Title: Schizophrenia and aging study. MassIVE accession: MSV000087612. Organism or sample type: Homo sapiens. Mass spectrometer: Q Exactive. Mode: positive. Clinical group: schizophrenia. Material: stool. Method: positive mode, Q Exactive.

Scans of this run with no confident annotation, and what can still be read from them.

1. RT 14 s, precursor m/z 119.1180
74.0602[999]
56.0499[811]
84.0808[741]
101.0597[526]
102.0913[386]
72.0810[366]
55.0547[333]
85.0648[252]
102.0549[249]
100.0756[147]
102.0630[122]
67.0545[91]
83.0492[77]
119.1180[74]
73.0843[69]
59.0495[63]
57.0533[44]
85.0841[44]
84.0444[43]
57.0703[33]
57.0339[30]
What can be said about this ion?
Losses from the precursor: NH3 to 102.0913, H2O + NH3 to 84.0808, C2H7N to 74.0602. Ion formula probably C5H15N2O+. This ion alone may not settle the call.

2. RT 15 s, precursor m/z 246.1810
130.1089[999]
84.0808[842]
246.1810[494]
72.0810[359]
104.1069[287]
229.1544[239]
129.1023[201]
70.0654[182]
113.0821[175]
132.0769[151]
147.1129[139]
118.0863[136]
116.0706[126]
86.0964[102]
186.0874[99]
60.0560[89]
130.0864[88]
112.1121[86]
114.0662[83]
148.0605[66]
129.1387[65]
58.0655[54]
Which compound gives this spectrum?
Losses from the precursor: NH3 to 229.1544. C11H24N3O3+; most likely C11H23N3O3 as [M+H]+. No structure assigned.

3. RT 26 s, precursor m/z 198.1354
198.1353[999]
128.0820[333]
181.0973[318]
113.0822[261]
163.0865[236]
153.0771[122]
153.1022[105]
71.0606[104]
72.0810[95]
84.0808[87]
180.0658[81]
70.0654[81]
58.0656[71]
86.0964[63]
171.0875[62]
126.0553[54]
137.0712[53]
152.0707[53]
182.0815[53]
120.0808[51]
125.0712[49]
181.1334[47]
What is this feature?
Losses from the precursor: C2H7N to 153.0771. Ion formula probably C8H16N5O+. This ion alone may not settle the call.

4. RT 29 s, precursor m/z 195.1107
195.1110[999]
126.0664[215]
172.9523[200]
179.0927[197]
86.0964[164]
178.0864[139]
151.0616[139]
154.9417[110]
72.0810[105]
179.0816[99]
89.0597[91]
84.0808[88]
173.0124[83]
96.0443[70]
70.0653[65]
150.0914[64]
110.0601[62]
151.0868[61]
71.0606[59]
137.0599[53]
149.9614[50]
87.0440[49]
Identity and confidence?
The ion is C8H16N2NaO2+. This ion alone may not settle the call.

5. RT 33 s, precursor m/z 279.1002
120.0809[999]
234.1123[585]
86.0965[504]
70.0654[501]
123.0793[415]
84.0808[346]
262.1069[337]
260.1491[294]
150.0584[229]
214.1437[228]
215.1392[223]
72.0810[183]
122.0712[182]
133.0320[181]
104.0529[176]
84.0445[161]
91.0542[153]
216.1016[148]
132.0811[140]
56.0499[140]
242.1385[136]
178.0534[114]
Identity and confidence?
Losses from the precursor: C5H7NO3 to 150.0584. Tentatively gamma-Glutamylmethionine, CSCCC(NC(=O)CCC(N)C(=O)O)C(=O)O (C10H18N2O5S, [M+H]+). This scan alone may not settle the call.
Structure candidates for C10H18N2O5S [M+H]+, most likely first: gamma-Glutamylmethionine, CSCCC(NC(=O)CCC(N)C(=O)O)C(=O)O (68%); not listed (32%)

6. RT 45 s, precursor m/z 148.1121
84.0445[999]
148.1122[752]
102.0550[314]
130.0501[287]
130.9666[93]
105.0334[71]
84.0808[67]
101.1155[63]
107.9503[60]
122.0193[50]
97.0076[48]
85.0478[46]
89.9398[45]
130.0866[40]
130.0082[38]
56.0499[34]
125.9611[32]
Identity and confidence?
The ion is C10H14N+. Possibly formed in the source. Much of the strong signal is not assigned to this ion.

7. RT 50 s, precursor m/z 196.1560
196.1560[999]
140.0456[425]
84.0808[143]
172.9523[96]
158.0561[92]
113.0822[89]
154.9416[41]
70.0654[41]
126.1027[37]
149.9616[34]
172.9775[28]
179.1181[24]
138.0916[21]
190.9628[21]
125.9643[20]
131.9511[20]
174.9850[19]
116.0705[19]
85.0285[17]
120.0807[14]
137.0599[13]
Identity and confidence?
Low-mass fragments fit 138.0916 C8H12NO+, 126.1027 C6H12N3+, 113.0822 C4H9N4+. No formula scored well. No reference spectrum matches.

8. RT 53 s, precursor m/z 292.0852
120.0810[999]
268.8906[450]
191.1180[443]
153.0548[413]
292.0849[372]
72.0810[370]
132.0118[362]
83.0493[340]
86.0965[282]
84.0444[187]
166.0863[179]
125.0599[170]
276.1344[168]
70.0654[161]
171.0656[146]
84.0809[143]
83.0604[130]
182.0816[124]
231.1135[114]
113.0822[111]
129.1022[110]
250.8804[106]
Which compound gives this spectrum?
Low-mass fragments fit 153.0548 C8H9O3+, 120.0810 C8H10N+, 72.0810 C4H10N+. No formula scored well. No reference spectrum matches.

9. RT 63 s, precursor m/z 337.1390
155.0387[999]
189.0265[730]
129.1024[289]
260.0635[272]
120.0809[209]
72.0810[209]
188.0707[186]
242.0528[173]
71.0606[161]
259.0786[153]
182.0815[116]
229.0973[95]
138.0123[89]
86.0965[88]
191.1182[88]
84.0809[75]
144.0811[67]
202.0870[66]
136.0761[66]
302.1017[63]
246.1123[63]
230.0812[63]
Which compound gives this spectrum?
C16H21N2O6+; most likely C16H20N2O6 as [M+H]+. No structure assigned. This scan alone may not settle the call.
Structure candidates for C16H20N2O6 [M+H]+, most likely first: NC(Cc1cn(C2OCC(O)C(O)C2O)c2ccccc12)C(=O)O (8%); NC(Cc1c(C2OCC(O)C(O)C2O)[nH]c2ccccc12)C(=O)O (7%); NC(Cc1cn(C2OC(CO)C(O)C2O)c2ccccc12)C(=O)O (in silico) (5%); O=C(O)C1Cc2c([nH]c3ccccc23)C(C(O)C(O)C(O)CO)N1 (5%); not listed (75%)

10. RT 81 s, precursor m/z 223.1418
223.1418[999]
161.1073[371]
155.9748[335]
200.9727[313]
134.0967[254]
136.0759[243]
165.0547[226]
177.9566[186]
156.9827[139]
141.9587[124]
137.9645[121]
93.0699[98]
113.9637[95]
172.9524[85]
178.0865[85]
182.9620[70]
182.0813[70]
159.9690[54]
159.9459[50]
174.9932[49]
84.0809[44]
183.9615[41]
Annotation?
The ion is C10H20N2NaO2+. This ion alone may not settle the call.

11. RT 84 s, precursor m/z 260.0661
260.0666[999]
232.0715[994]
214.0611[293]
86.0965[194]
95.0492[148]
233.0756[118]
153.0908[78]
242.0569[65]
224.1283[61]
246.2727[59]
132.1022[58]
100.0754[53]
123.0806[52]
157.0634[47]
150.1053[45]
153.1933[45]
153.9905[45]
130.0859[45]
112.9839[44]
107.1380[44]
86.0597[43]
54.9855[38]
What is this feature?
Losses from the precursor: CO to 232.0715, CH2O2 to 214.0611. Low-mass fragments fit 100.0754 C5H10NO+, 95.0492 C6H7O+. Tentative formulas, best first: C12H10N3O4+ 0.63. Top candidate: [M+H]+ of C12H9N3O4. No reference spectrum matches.

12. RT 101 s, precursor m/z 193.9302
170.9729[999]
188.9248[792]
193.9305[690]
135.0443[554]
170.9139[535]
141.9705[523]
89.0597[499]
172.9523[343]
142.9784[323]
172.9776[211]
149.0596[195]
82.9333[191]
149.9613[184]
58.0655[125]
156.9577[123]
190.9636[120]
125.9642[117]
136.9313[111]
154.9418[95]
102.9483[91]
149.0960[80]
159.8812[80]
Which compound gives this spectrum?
Reads as inorganic or metal-containing ion.

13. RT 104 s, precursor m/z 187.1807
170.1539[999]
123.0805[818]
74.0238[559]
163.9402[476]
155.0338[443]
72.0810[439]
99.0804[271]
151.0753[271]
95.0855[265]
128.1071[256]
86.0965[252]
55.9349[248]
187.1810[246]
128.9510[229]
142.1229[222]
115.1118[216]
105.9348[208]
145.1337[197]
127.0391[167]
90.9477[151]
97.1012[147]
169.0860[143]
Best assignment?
Losses from the precursor: NH3 to 170.1539, C3H6 to 145.1337, C2H7N to 142.1229, C3H9N to 128.1071. C10H23N2O+; most likely C10H22N2O as [M+H]+. No structure assigned. Much of the strong signal is not assigned to this ion.

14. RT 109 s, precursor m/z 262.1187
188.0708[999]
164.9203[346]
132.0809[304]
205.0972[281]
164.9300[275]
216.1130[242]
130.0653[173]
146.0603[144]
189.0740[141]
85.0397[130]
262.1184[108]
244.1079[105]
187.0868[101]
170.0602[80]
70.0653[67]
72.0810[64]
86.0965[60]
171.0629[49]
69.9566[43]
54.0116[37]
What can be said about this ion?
Losses from the precursor: H2O to 244.1079, CH2O2 to 216.1130, C2H5NO2 to 187.0868. Tentatively Glycyl-tryptophan, NCC(=O)NC(Cc1c[nH]c2ccccc12)C(=O)O or a related isomer (C13H15N3O3, [M+H]+).
Structure candidates for C13H15N3O3 [M+H]+, most likely first: Glycyl-tryptophan, NCC(=O)NC(Cc1c[nH]c2ccccc12)C(=O)O (66%); not listed (34%)

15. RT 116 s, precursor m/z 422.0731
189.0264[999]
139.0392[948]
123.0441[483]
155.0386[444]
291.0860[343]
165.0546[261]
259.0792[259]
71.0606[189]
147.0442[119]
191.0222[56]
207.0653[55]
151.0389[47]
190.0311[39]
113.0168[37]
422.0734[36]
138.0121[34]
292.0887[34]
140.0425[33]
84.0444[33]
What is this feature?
Low-mass fragments fit 139.0392 C7H7O3+, 123.0441 C7H7O2+, 71.0606 C3H7N2+. No formula scored well. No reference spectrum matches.

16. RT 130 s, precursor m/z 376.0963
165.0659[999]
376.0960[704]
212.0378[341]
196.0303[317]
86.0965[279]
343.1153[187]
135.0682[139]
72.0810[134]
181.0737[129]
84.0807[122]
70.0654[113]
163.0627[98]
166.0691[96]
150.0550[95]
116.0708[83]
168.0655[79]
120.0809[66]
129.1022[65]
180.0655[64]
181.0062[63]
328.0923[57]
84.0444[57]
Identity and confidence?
Ion formula probably C17H18N3O5S+.

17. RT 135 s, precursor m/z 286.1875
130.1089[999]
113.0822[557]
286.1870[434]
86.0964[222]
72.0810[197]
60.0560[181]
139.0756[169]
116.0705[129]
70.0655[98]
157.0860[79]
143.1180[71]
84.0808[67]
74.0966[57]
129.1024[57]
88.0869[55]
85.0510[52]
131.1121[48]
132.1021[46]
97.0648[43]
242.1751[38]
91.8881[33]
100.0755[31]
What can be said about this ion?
Low-mass fragments fit 113.0822 C4H9N4+, 86.0964 C5H12N+, 72.0810 C4H10N+. Tentative formulas, best first: C12H24N5O3+ 0.36. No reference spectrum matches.

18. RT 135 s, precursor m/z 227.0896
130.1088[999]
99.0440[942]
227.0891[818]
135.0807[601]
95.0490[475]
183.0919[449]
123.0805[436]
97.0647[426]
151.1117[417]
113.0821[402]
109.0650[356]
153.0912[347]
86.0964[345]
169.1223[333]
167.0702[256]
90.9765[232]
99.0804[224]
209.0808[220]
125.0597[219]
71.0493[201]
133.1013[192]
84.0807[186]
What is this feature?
Low-mass fragments fit 123.0805 C8H11O+, 99.0440 C5H7O2+, 95.0490 C6H7O+. No formula scored well. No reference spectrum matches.

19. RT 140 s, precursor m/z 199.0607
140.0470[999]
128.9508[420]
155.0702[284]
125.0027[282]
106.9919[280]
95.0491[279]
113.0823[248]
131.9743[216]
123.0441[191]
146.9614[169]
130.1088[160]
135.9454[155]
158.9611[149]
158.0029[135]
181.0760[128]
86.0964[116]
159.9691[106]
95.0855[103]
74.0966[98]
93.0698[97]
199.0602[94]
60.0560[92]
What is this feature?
Losses from the precursor: CO2 to 155.0702. Low-mass fragments fit 155.0702 C8H11O3+, 123.0441 C7H7O2+, 95.0491 C6H7O+. No formula scored well. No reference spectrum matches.

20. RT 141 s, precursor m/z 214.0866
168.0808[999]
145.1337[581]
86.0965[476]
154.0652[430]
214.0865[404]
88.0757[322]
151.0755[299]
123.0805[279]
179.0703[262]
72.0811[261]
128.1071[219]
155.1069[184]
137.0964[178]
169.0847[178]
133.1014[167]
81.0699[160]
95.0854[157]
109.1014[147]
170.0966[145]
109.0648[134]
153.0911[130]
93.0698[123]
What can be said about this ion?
Losses from the precursor: CO2 to 170.0966, CH2O2 to 168.0808, C2H4O2 to 154.0652. Ion formula probably C13H12NO2+. This scan alone may not settle the call.

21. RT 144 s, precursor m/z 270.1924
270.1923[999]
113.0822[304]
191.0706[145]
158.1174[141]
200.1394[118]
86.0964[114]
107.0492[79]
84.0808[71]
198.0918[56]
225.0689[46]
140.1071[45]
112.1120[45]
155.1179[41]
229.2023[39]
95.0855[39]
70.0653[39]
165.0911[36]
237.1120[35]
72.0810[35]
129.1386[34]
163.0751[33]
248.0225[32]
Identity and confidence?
Low-mass fragments fit 113.0822 C4H9N4+, 86.0964 C5H12N+, 84.0808 C5H10N+. No formula scored well. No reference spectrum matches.

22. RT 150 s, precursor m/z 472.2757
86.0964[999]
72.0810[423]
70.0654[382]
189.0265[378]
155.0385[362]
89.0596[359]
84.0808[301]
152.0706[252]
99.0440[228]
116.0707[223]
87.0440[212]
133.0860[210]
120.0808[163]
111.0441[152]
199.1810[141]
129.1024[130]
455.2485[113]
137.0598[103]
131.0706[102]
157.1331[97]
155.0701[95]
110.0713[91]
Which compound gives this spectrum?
Losses from the precursor: NH3 to 455.2485. The ion is C20H42NO11+. This scan alone may not settle the call.
